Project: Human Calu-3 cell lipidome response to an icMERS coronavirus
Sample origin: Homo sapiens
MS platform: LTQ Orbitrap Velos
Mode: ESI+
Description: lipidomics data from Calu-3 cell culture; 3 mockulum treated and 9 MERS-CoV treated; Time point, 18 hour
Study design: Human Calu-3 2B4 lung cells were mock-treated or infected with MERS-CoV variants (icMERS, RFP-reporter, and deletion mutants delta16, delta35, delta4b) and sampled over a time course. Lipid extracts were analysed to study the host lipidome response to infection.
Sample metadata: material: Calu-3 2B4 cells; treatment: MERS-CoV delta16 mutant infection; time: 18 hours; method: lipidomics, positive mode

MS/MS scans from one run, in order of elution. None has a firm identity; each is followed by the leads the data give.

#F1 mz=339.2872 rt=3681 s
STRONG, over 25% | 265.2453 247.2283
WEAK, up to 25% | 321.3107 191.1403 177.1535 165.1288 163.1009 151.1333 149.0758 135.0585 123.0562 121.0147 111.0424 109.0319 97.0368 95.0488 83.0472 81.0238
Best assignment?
Ion formula probably C21H39O3+. This scan alone may not settle the call. Much of the strong signal is not assigned to this ion.

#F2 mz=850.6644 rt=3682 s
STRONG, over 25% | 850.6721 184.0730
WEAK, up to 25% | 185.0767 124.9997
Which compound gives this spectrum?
Likely formula C50H92NO7P ([M+H]+, ion C50H93NO7P+).
Fragment ions: 184.0730 C5H15NO4P+ | 850.6721 C50H93NO7P+ precursor

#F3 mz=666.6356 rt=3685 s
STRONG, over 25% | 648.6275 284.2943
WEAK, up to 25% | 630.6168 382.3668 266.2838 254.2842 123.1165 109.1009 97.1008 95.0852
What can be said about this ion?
A weak lead: Cer 42:1;O3, C42H83NO4, [M+H]+.
Fragment ions: 95.0852 C7H11+ | 266.2838 C18H36N+ | 284.2943 C18H38NO+ | 630.6168 C42H80NO2+ (loss of 2 H2O) | 648.6275 C42H82NO3+ (loss of H2O)

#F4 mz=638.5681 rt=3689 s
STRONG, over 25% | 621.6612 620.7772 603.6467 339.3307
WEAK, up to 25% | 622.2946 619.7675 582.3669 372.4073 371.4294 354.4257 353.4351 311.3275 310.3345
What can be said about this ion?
Ion formula C39H76NO5+; adduct and structure open. This scan alone may not settle the call. Much of the strong signal is not assigned to this ion.

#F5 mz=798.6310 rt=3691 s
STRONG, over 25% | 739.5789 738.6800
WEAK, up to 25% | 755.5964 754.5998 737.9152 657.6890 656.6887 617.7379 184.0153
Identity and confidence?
Ion formula probably C46H89NO7P+. This scan alone may not settle the call. Much of the strong signal is not assigned to this ion.

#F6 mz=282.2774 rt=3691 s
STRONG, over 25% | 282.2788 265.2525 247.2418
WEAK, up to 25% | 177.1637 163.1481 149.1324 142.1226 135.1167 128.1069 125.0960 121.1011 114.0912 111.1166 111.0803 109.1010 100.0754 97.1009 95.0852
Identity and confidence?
A weak lead: FA 18:1 amide, C18H35NO, [M+H]+.
Fragment ions: 95.0852 C7H11+ | 97.1009 C7H13+ | 100.0754 C5H10NO+ | 109.1010 C8H13+ | 111.0803 C7H11O+ | 111.1166 C8H15+ | 114.0912 C6H12NO+ | 121.1011 C9H13+ | 125.0960 C8H13O+ | 128.1069 C7H14NO+ | 135.1167 C10H15+ | 142.1226 C8H16NO+ | 149.1324 C11H17+ | 247.2418 C18H31+ (loss of H2O + NH3) | 265.2525 C18H33O+ (loss of NH3) | 282.2788 C18H36NO+ precursor

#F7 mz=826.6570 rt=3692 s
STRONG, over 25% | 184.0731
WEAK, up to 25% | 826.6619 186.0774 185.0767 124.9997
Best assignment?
A weak lead: PC O-40:4, C48H90NO7P, [M+H]+. What was isolated is the M+2 isotope of that ion.

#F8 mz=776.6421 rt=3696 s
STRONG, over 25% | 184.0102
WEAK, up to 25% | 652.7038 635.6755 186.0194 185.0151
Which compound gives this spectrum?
Ion formula probably C44H89NO7P+. What was isolated is the M+2 isotope of that ion.

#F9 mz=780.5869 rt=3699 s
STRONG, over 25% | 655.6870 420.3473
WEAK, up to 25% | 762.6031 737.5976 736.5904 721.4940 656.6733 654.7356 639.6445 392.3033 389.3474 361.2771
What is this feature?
Ion formula C45H83NO7P+; adduct and structure open. Class: Glycerophospholipids. This scan alone may not settle the call.
Fragment ions: 361.2771 C26H35N+• | 420.3473 C26H46NO3+

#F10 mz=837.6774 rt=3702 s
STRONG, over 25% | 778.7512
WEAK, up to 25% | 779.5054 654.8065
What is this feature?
Ion formula C47H95N2NaO6P+; adduct and structure open. This scan alone may not settle the call. Much of the strong signal is not assigned to this ion.

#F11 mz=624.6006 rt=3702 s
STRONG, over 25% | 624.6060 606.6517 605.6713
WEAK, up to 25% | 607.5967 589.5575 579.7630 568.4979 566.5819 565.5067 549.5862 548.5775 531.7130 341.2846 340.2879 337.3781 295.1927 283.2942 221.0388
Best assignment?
Likely inorganic or metal-containing ion.

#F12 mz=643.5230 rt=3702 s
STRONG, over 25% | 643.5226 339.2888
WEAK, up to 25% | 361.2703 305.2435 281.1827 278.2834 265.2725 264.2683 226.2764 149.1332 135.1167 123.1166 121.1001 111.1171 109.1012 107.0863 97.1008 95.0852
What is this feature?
Ion formula probably C39H72NaO5+.
Fragment ions: 95.0852 C7H11+ | 97.1008 C7H13+ | 109.1012 C8H13+ | 305.2435 C18H34NaO2+ | 339.2888 C21H39O3+ | 361.2703 C21H38NaO3+ | 643.5226 C39H72NaO5+ precursor

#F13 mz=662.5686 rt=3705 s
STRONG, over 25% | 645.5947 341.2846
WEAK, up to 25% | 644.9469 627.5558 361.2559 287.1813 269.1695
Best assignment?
Ion formula probably C41H76NO5+. This scan alone may not settle the call.

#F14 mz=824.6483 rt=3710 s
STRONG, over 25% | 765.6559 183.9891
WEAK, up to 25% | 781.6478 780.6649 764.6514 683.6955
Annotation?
Ion formula probably C48H91NO7P+. This scan alone may not settle the call.

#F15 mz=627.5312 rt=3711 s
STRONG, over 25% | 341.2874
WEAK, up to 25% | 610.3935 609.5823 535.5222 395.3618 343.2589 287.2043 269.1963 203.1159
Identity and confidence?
Ion formula probably C41H71O4+. This scan alone may not settle the call. Much of the strong signal is not assigned to this ion.

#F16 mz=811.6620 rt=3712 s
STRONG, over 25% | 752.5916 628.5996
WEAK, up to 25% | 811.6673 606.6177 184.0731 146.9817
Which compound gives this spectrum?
Probably SM 40:0;O2, C45H93N2O6P, as [M+Na]+.
Fragment ions: 146.9817 C2H5NaO4P+ | 752.5916 C42H84NNaO6P+ (loss of C3H9N) | 811.6673 C45H93N2NaO6P+ precursor

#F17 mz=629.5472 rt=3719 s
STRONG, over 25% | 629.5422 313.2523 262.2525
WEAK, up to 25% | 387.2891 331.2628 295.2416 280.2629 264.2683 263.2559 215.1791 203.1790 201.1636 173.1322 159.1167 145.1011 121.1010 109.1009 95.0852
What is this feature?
By mass alone: 173.1322 C13H17+, 159.1167 C12H15+, 145.1011 C11H13+, 121.1010 C9H13+, 109.1009 C8H13+, 95.0852 C7H11+.

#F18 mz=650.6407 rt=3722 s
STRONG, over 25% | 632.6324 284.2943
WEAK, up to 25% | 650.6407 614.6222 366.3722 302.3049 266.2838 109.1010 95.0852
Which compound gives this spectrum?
A weak lead: Cer 42:1;O2, C42H83NO3, [M+H]+.
Fragment ions: 266.2838 C18H36N+ | 284.2943 C18H38NO+ | 302.3049 C18H40NO2+ | 614.6222 C42H80NO+ (loss of 2 H2O) | 632.6324 C42H82NO2+ (loss of H2O) | 650.6407 C42H84NO3+ precursor

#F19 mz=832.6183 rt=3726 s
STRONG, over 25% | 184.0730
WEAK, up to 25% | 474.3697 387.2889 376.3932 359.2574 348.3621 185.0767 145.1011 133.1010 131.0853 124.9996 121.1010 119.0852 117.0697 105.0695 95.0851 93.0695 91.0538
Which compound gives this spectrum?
Ion formula probably C49H87NO7P+.
Fragment ions: 91.0538 C7H7+ | 93.0695 C7H9+ | 95.0851 C7H11+ | 105.0695 C8H9+ | 117.0697 C9H9+ | 119.0852 C9H11+ | 121.1010 C9H13+ | 124.9996 C2H6O4P+ | 131.0853 C10H11+ | 133.1010 C10H13+ | 145.1011 C11H13+ | 184.0730 C5H15NO4P+ | 348.3621 C24H46N+ | 359.2574 C23H35O3+ | 376.3932 C26H50N+ | 387.2889 C25H39O3+ | 474.3697 C26H53NO4P+

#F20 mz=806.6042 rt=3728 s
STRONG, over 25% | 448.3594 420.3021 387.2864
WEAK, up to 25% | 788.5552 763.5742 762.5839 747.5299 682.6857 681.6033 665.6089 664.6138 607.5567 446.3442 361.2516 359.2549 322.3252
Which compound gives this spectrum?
Ion formula C47H85NO7P+; adduct and structure open. This scan alone may not settle the call.

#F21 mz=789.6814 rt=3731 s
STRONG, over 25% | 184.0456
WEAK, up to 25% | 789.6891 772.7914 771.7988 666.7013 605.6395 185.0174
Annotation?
Ion formula probably C45H94N2O6P+. Another ion of the same compound would help confirm this. Much of the strong signal is not assigned to this ion.

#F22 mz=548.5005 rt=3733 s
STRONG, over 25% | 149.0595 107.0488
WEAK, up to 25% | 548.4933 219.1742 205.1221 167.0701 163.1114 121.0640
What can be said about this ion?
[M+NH4]+ of C35H62O3; probably Irganox 1076, CCCCCCCCCCCCCCCCCCOC(=O)CCc1cc(C(C)(C)C)c(O)c(C(C)(C)C)c1 or a near isomer. Class: Fatty Acyls.
Fragment ions: 107.0488 C7H7O+ | 149.0595 C9H9O2+ | 163.1114 C11H15O+ | 167.0701 C9H11O3+ | 205.1221 C13H17O2+ | 219.1742 C15H23O+
Structure candidates for C35H62O3 [M+NH4]+, most likely first: Irganox 1076, CCCCCCCCCCCCCCCCCCOC(=O)CCc1cc(C(C)(C)C)c(O)c(C(C)(C)C)c1 0.81 | none of these 0.19

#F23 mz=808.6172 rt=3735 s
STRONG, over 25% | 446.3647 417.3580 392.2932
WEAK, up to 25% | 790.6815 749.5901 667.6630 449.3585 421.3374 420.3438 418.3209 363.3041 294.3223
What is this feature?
Ion formula probably C47H87NO7P+.
Fragment ions: 363.3041 C27H39+ | 667.6630 C46H85NO+•

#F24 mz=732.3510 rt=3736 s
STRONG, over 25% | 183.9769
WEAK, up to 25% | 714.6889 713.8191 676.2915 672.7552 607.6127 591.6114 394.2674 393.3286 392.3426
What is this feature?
Tentative formulas, best first: C29H60NNaO16P+ (59% of fragment height).

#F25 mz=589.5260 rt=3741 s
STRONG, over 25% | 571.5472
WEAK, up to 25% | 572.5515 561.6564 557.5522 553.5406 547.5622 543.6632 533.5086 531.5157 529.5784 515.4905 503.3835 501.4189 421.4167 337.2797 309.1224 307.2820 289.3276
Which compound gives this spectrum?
Ion formula probably C37H69N2O3+. Another ion of the same compound would help confirm this.
